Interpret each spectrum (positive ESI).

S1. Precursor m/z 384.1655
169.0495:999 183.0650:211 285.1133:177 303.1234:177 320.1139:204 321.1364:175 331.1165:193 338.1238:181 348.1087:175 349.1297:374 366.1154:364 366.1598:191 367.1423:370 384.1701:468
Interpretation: Composition C18H26NO8+; not identified further. tR 205 s.

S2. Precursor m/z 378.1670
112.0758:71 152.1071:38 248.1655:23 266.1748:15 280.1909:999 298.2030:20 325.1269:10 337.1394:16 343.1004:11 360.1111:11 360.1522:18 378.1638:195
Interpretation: Losses from the precursor: H3PO4 to 280.1909. By mass alone: 112.0758 C6H10NO+. tR 206 s.

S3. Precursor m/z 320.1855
96.0810:11[C6H10N+] 123.0803:11[C8H11O+ loss of C10H15NO3] 176.1433:55[C12H18N+ loss of C6H8O4] 220.1340:15[C13H18NO2+ loss of C5H8O2] 239.0913:24 276.1949:12[C17H26NO2+ loss of CO2] 279.1342:38 285.0970:18 285.1315:13 302.1074:20 302.1476:27 302.1779:30 303.1375:12 320.1860:999[precursor]
Interpretation: Tentative composition C18H26NO4+. Estimated probability 0.81. tR 204 s.

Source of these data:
Source given for the study: environmental samples
Instrument: Q Exactive
Study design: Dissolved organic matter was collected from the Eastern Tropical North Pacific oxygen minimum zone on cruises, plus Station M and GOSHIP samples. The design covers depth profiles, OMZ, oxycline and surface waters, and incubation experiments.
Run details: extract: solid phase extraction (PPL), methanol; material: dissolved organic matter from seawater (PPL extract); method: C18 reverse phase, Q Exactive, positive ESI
Title: Lab ETNP 2017 and 2018
Tags: DOM, marine metabolomes
MassIVE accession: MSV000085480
